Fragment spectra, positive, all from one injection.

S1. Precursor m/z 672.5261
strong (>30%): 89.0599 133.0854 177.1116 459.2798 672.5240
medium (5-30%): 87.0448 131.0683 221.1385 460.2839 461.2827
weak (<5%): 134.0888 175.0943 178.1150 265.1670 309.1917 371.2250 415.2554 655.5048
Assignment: C34H74NO11+; most likely C34H70O11 as [M+NH4]+. No structure assigned. Class: Organooxygen compounds. Retention time: 357 s.
Chance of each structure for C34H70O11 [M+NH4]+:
- CCCCCCCCCCCCCCOCCOCCOCCOCCOCCOCCOCCOCCOCCOCCO: 0.28
- CCCCCCCCCCCCC(C)OCCOCCOCCOCCOCCOCCOCCOCCOCCOCCO (in silico): 0.05
- not listed: 0.67
Peak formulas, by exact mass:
- m/z 672.5240 C34H74NO11+ precursor
- m/z 459.2798 C20H43O11+
- m/z 221.1385 C10H21O5+
- m/z 177.1116 C8H17O4+
- m/z 133.0854 C6H13O3+
- m/z 89.0599 C4H9O2+

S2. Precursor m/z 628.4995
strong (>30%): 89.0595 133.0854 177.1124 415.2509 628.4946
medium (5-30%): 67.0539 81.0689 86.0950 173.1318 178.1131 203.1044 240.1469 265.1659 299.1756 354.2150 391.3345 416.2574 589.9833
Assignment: C32H70NO10+; most likely C32H66O10 as [M+NH4]+. No structure assigned. Retention time: 366 s.
Chance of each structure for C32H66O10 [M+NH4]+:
- CCCCCCCCCCCCCCOCCOCCOCCOCCOCCOCCOCCOCCOCCO: 0.28
- CCCCCCCCCCCCC(C)OCCOCCOCCOCCOCCOCCOCCOCCOCCO (in silico): 0.07
- not listed: 0.65
Peak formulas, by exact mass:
- m/z 628.4946 C32H70NO10+ precursor
- m/z 415.2509 C18H39O10+
- m/z 177.1124 C8H17O4+
- m/z 173.1318 C13H17+
- m/z 133.0854 C6H13O3+
- m/z 89.0595 C4H9O2+
- m/z 81.0689 C6H9+
- m/z 67.0539 C5H7+

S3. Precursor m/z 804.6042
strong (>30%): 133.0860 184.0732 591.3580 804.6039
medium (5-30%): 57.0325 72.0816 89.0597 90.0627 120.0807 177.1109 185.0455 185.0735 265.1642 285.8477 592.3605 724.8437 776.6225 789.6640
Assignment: Low-mass fragments fit 133.0860 C6H13O3+, 120.0807 C8H10N+, 89.0597 C4H9O2+, 57.0325 C3H5O+. Retention time: 350 s.

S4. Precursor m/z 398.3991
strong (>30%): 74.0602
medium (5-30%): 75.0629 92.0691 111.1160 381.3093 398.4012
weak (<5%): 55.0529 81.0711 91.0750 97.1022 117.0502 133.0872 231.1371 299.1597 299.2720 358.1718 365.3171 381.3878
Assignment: Tentative composition C25H52NO2+. Retention time: 350 s.
Peak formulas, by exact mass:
- m/z 398.4012 C25H52NO2+ precursor
- m/z 111.1160 C8H15+
- m/z 74.0602 C3H8NO+

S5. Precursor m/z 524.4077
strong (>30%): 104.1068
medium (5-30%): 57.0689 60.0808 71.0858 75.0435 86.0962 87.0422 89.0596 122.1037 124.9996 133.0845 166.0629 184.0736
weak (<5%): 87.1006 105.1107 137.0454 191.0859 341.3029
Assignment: C27H59NO6P+; most likely C27H58NO6P as [M+H]+. No structure assigned. Class: Glycerophospholipids. Retention time: 339 s.
Peak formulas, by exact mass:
- m/z 184.0736 C5H15NO4P+
- m/z 166.0629 C5H13NO3P+
- m/z 124.9996 C2H6O4P+
- m/z 104.1068 C5H14NO+
- m/z 86.0962 C5H12N+
- m/z 75.0435 C3H7O2+
- m/z 71.0858 C5H11+
- m/z 60.0808 C3H10N+
- m/z 57.0689 C4H9+

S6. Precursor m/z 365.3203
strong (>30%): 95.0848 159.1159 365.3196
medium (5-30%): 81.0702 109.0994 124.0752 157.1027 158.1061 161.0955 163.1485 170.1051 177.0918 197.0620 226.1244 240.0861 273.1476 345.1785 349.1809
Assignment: Tentative composition C27H41+. This scan alone may not settle the call. Retention time: 342 s.

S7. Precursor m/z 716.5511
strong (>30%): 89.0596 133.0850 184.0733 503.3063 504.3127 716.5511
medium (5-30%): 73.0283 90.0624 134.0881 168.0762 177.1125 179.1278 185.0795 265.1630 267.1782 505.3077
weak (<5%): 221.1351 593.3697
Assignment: Low-mass fragments fit 89.0596 C4H9O2+, 73.0283 C3H5O2+. Retention time: 352 s.

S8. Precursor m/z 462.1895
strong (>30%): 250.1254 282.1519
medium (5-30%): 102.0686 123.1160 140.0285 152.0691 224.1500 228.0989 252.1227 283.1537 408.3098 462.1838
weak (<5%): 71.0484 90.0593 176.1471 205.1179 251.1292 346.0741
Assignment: Tentative composition C25H29NNaO6+. This scan alone may not settle the call. Some main peaks are unassigned, so the spectrum may be mixed. Retention time: 355 s.

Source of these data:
Source: Tunicata
MS platform: 6545 Q-TOF LC/MS
Preparation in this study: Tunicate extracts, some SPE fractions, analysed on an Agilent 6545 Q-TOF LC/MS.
Method: Agilent 6545 Q-TOF LC/MS
Material: tunicate
Title: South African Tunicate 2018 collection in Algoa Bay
